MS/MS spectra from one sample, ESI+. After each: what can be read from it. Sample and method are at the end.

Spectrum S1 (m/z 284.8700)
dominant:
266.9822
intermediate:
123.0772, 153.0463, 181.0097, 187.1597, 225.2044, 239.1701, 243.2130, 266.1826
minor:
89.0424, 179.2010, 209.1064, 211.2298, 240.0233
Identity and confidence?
Likely inorganic or metal-containing ion. This scan alone may not settle the call. Estimated probability 0.78. Retention 1.5 min.

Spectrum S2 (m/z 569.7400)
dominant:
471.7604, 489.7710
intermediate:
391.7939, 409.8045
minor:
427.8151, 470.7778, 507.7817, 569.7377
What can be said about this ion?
Likely inorganic or metal-containing ion. Estimated probability 0.80. Retention 0.1 min.

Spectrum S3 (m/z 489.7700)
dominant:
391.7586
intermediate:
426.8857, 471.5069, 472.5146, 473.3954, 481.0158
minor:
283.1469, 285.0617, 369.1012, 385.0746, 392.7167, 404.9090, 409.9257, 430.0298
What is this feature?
Likely inorganic or metal-containing ion. This scan alone may not settle the call. Estimated probability 0.78. Retention 0.5 min.

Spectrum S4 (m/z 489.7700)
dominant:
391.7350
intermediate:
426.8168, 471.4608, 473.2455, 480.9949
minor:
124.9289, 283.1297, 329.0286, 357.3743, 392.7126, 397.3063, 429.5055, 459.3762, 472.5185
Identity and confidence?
Likely inorganic or metal-containing ion. This scan alone may not settle the call. Estimated probability 0.78. Retention 0.2 min.

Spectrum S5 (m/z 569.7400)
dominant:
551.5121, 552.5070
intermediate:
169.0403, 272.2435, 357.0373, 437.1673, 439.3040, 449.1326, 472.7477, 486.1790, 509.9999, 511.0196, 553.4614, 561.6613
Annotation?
Likely inorganic or metal-containing ion. This scan alone may not settle the call. Estimated probability 0.78. Retention 0.5 min.

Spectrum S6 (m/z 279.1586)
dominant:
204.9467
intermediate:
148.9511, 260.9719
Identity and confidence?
Ion formula probably C16H23O4+. This scan alone may not settle the call. Much of the strong signal is not assigned to this ion. Retention 1.3 min.

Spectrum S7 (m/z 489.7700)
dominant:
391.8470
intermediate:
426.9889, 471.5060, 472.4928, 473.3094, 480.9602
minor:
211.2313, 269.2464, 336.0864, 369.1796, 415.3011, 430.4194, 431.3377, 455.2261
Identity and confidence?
Likely inorganic or metal-containing ion. This scan alone may not settle the call. Estimated probability 0.78. Retention 0.9 min.

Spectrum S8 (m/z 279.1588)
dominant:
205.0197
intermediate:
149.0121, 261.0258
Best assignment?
The ion is C16H23O4+. This scan alone may not settle the call. Much of the strong signal is not assigned to this ion. Retention 0.1 min.

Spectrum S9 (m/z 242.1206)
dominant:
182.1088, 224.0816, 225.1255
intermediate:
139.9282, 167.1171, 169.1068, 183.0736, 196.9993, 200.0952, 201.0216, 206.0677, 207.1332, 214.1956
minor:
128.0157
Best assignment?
Ion formula probably C12H20NO2S+. This scan alone may not settle the call. Much of the strong signal is not assigned to this ion. Retention 0.0 min.

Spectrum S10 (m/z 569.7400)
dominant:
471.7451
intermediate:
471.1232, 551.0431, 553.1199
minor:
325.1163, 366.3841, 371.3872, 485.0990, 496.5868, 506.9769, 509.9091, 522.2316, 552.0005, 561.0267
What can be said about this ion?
Likely inorganic or metal-containing ion. This scan alone may not settle the call. Estimated probability 0.78. Retention 1.5 min.

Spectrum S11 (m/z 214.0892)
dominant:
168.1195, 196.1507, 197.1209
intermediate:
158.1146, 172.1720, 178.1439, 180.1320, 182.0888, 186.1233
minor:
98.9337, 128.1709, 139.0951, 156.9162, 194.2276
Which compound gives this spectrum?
Ion formula probably C10H16NO2S+. This scan alone may not settle the call. Much of the strong signal is not assigned to this ion. Retention 0.2 min.

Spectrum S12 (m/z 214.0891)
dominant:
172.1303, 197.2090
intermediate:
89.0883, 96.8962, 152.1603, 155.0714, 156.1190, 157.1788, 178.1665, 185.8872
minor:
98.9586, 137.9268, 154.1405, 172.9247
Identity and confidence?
Ion formula probably C10H16NO2S+. This scan alone may not settle the call. Much of the strong signal is not assigned to this ion. Retention 0.6 min.

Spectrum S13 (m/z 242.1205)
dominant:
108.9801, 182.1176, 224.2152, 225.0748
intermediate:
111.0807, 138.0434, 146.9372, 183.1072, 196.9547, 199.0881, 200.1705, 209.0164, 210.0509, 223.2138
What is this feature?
Ion formula probably C12H20NO2S+. Much of the strong signal is not assigned to this ion. Retention 1.2 min.

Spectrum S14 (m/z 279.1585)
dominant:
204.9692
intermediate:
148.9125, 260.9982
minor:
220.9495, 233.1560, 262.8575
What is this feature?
Ion formula probably C16H23O4+. This scan alone may not settle the call. Much of the strong signal is not assigned to this ion. Retention 0.9 min.

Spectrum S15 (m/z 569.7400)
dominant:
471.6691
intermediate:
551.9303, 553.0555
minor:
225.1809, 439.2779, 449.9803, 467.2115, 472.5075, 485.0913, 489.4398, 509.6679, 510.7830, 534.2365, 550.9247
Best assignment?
Likely inorganic or metal-containing ion. This scan alone may not settle the call. Estimated probability 0.78. Retention 1.1 min.

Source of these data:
Source: Homo sapiens
Acquired on: LTQ Velos ETD
Preparation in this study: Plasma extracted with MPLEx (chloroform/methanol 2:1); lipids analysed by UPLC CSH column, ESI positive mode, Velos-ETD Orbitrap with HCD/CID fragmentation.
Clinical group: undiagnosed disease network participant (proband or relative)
Method: LC-MS/MS lipidomics, positive mode
Material: blood plasma
Study: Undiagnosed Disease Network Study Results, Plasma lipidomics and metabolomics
